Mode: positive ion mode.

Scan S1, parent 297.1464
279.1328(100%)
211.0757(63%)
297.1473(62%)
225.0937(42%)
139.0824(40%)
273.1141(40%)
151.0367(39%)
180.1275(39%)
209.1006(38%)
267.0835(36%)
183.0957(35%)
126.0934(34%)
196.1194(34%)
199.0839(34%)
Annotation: Tentative composition C19H21O3+. This scan alone may not settle the call. Some main peaks are unassigned, so the spectrum may be mixed. RT 2.8 min.

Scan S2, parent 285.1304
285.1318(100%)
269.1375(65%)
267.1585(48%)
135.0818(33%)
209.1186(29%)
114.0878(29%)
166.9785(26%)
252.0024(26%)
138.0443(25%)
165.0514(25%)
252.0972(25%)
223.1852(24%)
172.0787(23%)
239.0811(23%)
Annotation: Tentative composition C12H22NaO6+. This ion alone may not settle the call. RT 3.1 min.

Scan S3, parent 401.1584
383.1494(100%) <C22H23O6+ loss of H2O>
330.1076(44%)
401.1586(41%) <C22H25O7+ (precursor)>
167.0710(37%) <C9H11O3+>
384.1504(34%)
217.0858(29%) <C13H13O3+>
315.0847(24%) <C17H15O6+ loss of C5H10O>
307.0931(23%) <C19H15O4+ loss of C3H10O3>
272.1516(19%)
291.0999(17%) <C19H15O3+>
371.1473(17%) <C21H23O6+ loss of CH2O>
351.1227(16%) <C21H19O5+ loss of CH6O2>
332.1151(14%)
168.0701(14%)
Annotation: [M+H-H2O]+ of C22H26O8; best candidate, uncertain: syringaresinol, COc1cc(C2OCC3C(c4cc(OC)c(O)c(OC)c4)OCC23)cc(OC)c1O. (p = 0.54). RT 3.1 min.
Structure candidates for C22H26O8 [M+H-H2O]+, most likely first: syringaresinol, COc1cc(C2OCC3C(c4cc(OC)c(O)c(OC)c4)OCC23)cc(OC)c1O 54%; none of these 46%

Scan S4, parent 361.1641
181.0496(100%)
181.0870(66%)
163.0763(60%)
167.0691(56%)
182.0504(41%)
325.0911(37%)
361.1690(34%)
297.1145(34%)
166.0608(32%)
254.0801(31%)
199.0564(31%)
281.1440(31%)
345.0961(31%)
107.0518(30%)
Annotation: Composition C20H25O6+; not identified further. Some main peaks are unassigned, so the spectrum may be mixed. RT 2.9 min.

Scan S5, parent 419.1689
249.1109(100%) <C14H17O4+>
401.1567(77%) <C22H25O7+ loss of H2O>
330.1093(40%)
217.0827(32%)
267.1225(30%) <C14H19O5+>
205.0877(26%) <C12H13O3+>
290.1581(25%)
159.0821(24%) <C11H11O+>
187.0778(24%)
419.1630(24%)
295.0968(21%)
343.1208(18%) <C19H19O6+ loss of C3H8O2>
220.1072(17%)
167.0687(16%) <C9H11O3+>
Annotation: [M+H]+ of C22H26O8; best candidate, uncertain: syringaresinol, COc1cc(C2OCC3C(c4cc(OC)c(O)c(OC)c4)OCC23)cc(OC)c1O. Class: Furanoid lignans. (p = 0.61). RT 2.7 min.
Structure candidates for C22H26O8 [M+H]+, most likely first: syringaresinol, COc1cc(C2OCC3C(c4cc(OC)c(O)c(OC)c4)OCC23)cc(OC)c1O 61%; none of these 39%

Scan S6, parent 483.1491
181.0506(100%) <C9H9O4+>
281.1005(18%) <C14H17O6+>
199.0590(14%) <C9H11O5+>
481.2562(13%)
222.1240(12%)
481.1799(12%)
239.1349(11%)
123.1214(10%)
329.1126(10%)
241.1358(10%)
250.0772(10%)
344.1288(10%)
429.1335(10%)
241.0699(9%) <C11H13O6+>
Annotation: [M+H]+ of C22H26O12; a weak lead is 4-Hydroxy-2-methoxyphenol 1-O-(6-O-syringoyl)glucoside, COc1cc(O)ccc1OC1OC(COC(=O)c2cc(OC)c(O)c(OC)c2)C(O)C(O)C1O or something close to it. Class: Tannins. This scan alone may not settle the call. (p = 0.51). RT 2.9 min.
Structure candidates for C22H26O12 [M+H]+, most likely first: 4-Hydroxy-2-methoxyphenol 1-O-(6-O-syringoyl)glucoside, COc1cc(O)ccc1OC1OC(COC(=O)c2cc(OC)c(O)c(OC)c2)C(O)C(O)C1O 19%; COc1cc(OC2OC(COC(=O)c3cc(OC)c(O)c(OC)c3)C(O)C(O)C2O)ccc1O 16%; none of these 65%

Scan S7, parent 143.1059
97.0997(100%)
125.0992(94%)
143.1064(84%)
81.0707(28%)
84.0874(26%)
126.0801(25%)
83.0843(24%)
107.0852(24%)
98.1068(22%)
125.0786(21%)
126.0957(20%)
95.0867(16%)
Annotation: Composition C8H15O2+; not identified further. This scan alone may not settle the call. RT 2.7 min.

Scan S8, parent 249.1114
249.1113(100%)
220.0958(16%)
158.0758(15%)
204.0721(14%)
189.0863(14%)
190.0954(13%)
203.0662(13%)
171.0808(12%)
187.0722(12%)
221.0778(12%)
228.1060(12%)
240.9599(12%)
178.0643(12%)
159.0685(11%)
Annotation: Tentative composition C14H17O4+. This scan alone may not settle the call. Some main peaks are unassigned, so the spectrum may be mixed. RT 2.9 min.

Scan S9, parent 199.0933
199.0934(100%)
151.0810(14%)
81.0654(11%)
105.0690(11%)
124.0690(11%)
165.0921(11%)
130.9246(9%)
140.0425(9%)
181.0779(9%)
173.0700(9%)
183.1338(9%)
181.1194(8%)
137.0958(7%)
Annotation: Composition C8H16NaO4+; not identified further. This ion alone may not settle the call. RT 2.7 min.

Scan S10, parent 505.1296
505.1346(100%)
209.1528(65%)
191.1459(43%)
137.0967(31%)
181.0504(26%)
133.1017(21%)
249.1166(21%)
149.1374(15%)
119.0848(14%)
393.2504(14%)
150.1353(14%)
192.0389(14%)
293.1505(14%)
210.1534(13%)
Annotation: Composition C22H26NaO12+; not identified further. This ion alone may not settle the call. RT 2.9 min.

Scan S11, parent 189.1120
189.1125(100%) <C9H17O4+ (precursor)>
171.1014(13%) <C9H15O3+ loss of H2O>
125.0952(10%) <C8H13O+ loss of CH2O2 + H2O>
97.1010(5%) <C7H13+ loss of C2H4O4>
135.0793(3%) <C9H11O+ loss of 3 H2O>
107.0857(3%) <C8H11+ loss of CH6O4>
126.0982(3%)
143.1087(2%)
153.0881(2%)
172.1039(1%)
173.1273(1%)
81.0724(1%)
155.0995(1%)
171.1319(1%)
Annotation: Ion C9H17O4+, likely [M+H]+ of C9H16O4; structure open. This scan alone may not settle the call. (p = 0.91). RT 3.1 min.
Structure candidates for C9H16O4 [M+H]+, most likely first: Azelaic acid, O=C(O)CCCCCCCC(=O)O 36%; none of these 64%

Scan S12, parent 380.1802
248.1395(100%) <C13H18N3O2+ (*n1ccc2ncc(CC(=O)CCCCC)n2c1=O)>
249.1407(19%)
380.1830(13%) <C18H26N3O6+ (precursor)>
285.1652(4%)
293.1809(3%)
226.0981(3%)
249.1007(3%)
215.1103(3%)
250.0583(2%)
155.1147(2%)
165.0409(2%)
267.1250(2%)
295.1859(2%)
Annotation: [M+H]+ of C18H25N3O6, probably CCCCCC(=O)Cc1cnc2ccn(C3OC(CO)C(O)C3O)c(=O)n12. Class: Pyrimidine nucleosides. (p = 0.73). RT 3.1 min.
Structure candidates for C18H25N3O6 [M+H]+, most likely first: CCCCCC(=O)Cc1cnc2ccn(C3OC(CO)C(O)C3O)c(=O)n12 73%; none of these 27%

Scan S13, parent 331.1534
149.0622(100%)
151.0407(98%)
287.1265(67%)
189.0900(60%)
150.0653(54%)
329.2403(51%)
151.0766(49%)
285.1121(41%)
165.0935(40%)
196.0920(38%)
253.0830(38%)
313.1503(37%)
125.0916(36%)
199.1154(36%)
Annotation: Composition C19H23O5+; not identified further. This scan alone may not settle the call. Some main peaks are unassigned, so the spectrum may be mixed. RT 2.9 min.

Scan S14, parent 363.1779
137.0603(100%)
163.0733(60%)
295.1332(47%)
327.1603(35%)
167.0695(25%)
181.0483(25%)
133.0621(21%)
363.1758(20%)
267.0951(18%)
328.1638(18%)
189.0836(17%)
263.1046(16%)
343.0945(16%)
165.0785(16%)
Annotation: [M+H]+ of C20H26O6; a weak lead is Secoisolariciresinol, COc1cc(CC(CO)C(CO)Cc2ccc(O)c(OC)c2)ccc1O or something close to it. Some main peaks are unassigned, so the spectrum may be mixed. RT 3.0 min.

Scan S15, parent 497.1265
181.0497(100%) <C9H9O4+>
199.0580(15%) <C9H11O5+>
343.1031(12%) <C15H19O9+>
107.0504(11%) <C7H7O+>
182.0535(9%)
227.1656(8%)
325.0925(8%) <C15H17O8+>
267.1560(7%)
200.0580(7%)
285.0970(7%) <C13H17O7+>
344.1143(6%)
333.0956(6%) <C17H17O7+>
140.0474(6%)
142.0222(6%)
Annotation: [M+H]+ of C22H24O13; a weak lead is COc1cc(C(=O)OCC2OC(Oc3cc(C(=O)O)ccc3O)C(O)C(O)C2O)cc(OC)c1O or something close to it. Class: Tannins. This scan alone may not settle the call. (p = 0.52). RT 2.9 min.

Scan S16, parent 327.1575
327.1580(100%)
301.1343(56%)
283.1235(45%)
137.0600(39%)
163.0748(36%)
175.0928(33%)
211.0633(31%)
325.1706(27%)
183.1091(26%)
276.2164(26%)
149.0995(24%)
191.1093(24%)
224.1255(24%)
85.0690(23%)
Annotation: Tentative composition C20H23O4+. This scan alone may not settle the call. Some main peaks are unassigned, so the spectrum may be mixed. RT 3.0 min.

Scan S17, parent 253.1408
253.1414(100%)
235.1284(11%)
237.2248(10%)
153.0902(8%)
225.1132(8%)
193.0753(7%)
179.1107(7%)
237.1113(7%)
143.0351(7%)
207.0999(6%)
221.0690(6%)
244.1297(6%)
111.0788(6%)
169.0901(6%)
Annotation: Tentative composition C12H22NaO4+. This scan alone may not settle the call. RT 3.0 min.

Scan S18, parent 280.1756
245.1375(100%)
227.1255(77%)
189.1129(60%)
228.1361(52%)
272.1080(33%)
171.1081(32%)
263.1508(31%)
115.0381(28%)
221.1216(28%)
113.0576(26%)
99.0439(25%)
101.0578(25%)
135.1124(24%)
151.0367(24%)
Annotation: Tentative composition C12H26NO6+. This scan alone may not settle the call. RT 3.0 min.

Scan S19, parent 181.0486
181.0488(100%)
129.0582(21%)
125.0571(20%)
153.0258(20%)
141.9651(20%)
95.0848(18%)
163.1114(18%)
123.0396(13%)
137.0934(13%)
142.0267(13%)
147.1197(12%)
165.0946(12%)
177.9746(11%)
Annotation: Tentative composition C9H9O4+. This scan alone may not settle the call. Some main peaks are unassigned, so the spectrum may be mixed. RT 2.9 min.

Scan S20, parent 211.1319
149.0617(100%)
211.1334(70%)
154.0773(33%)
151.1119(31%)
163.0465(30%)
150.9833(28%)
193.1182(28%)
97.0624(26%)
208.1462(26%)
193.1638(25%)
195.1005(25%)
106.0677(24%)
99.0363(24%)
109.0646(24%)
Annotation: Tentative composition C12H19O3+. This scan alone may not settle the call. Some main peaks are unassigned, so the spectrum may be mixed. RT 2.9 min.

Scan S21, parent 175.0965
175.0975(100%) <C8H15O4+ (precursor)>
157.0861(40%) <C8H13O3+ loss of H2O>
95.0845(38%) <C7H11+ loss of CH4O4>
113.0938(21%)
131.1071(20%) <C7H15O2+ loss of CO2>
158.0776(14%)
129.0898(11%) <C7H13O2+ loss of CH2O2>
111.0806(11%) <C7H11O+ loss of CH2O2 + H2O>
97.0621(9%)
156.0933(9%)
135.1185(9%)
159.0983(9%)
113.1492(7%)
169.0172(6%)
Annotation: Composition C8H15O4+; not identified further. This scan alone may not settle the call. (p = 0.96). RT 2.7 min.

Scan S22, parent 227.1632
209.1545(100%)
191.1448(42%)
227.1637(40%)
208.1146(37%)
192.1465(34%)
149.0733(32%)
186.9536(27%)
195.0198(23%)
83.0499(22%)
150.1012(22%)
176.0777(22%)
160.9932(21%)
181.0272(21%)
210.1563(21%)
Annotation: Tentative composition C13H23O3+. Some main peaks are unassigned, so the spectrum may be mixed. RT 2.8 min.

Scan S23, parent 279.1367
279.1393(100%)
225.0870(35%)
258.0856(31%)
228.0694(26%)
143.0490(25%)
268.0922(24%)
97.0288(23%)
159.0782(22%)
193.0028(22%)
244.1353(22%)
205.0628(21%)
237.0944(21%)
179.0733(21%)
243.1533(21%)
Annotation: Tentative composition C19H19O2+. May be an in-source fragment. Some main peaks are unassigned, so the spectrum may be mixed. RT 2.7 min.

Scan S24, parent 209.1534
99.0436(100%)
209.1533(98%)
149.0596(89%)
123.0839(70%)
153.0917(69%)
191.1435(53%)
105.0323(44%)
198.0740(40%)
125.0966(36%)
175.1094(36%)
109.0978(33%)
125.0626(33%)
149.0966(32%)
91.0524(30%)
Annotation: Composition C13H21O2+; not identified further. RT 2.7 min.

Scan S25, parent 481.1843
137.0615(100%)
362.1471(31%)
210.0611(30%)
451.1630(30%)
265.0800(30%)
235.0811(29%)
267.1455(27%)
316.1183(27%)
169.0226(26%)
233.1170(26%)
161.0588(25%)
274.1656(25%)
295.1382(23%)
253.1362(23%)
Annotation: Small ions: 169.0226 C6H5N2O4+. RT 3.1 min.

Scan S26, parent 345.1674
137.0596(100%) <C8H9O2+>
163.0756(66%) <C10H11O2+>
327.1593(50%) <C20H23O4+ loss of H2O>
133.0641(47%) <C9H9O+>
295.1343(32%) <C19H19O3+ loss of CH6O2>
181.0512(24%) <C9H9O4+>
138.0639(19%)
164.0793(18%)
145.0632(14%) <C10H9O+>
236.1157(14%)
296.1378(13%)
131.0526(13%)
135.0804(11%) <C9H11O+>
151.0749(11%) <C9H11O2+>
Annotation: [M+H-H2O]+ of C20H26O6; best candidate, uncertain: Secoisolariciresinol, COc1cc(CC(CO)C(CO)Cc2ccc(O)c(OC)c2)ccc1O. Class: Dibenzylbutane lignans. (p = 0.56). RT 3.0 min.
Structure candidates, most likely first: Secoisolariciresinol, COc1cc(CC(CO)C(CO)Cc2ccc(O)c(OC)c2)ccc1O as [M+H-H2O]+ 56%; 3,4-Divanillyltetrahydrofuran, COc1cc(CC2COCC2Cc2ccc(O)c(OC)c2)ccc1O as [M+H]+ 20%; none of these 24%

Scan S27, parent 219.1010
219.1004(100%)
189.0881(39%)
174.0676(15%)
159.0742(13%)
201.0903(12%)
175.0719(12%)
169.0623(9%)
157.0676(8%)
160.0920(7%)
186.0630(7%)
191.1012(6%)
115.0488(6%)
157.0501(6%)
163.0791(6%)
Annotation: Composition C13H15O3+; not identified further. This scan alone may not settle the call. RT 2.7 min.

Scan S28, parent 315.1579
279.1374(100%) <C19H19O2+ loss of 2 H2O>
211.0731(50%) <C14H11O2+>
297.1475(42%) <C19H21O3+ loss of H2O>
149.0610(25%) <C9H9O2+>
237.0911(21%) <C16H13O2+ loss of C3H10O2>
280.1412(20%)
212.0787(16%)
281.1318(13%)
199.0729(13%)
225.0914(12%) <C15H13O2+ loss of C4H10O2>
161.0947(7%) <C11H13O+>
298.1464(7%)
159.0831(7%)
145.0495(7%) <C6H9O4+>
Annotation: Ion C19H23O4+, likely [M+H]+ of C19H22O4; structure open. (p = 0.76). RT 2.8 min.

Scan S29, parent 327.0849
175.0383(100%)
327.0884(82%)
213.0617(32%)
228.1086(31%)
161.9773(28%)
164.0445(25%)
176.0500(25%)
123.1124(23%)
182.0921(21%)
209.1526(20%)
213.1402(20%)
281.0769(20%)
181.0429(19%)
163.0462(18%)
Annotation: Tentative composition C18H15O6+. This scan alone may not settle the call. Some main peaks are unassigned, so the spectrum may be mixed. RT 2.7 min.

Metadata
Mass spectrometer: maXis
Study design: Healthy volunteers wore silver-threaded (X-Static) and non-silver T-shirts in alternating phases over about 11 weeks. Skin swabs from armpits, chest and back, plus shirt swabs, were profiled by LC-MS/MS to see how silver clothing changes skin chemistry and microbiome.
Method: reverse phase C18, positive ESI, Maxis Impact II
Run type: blank
Data set: Lululemon clothes study
Keywords: clothes, beauty
Repository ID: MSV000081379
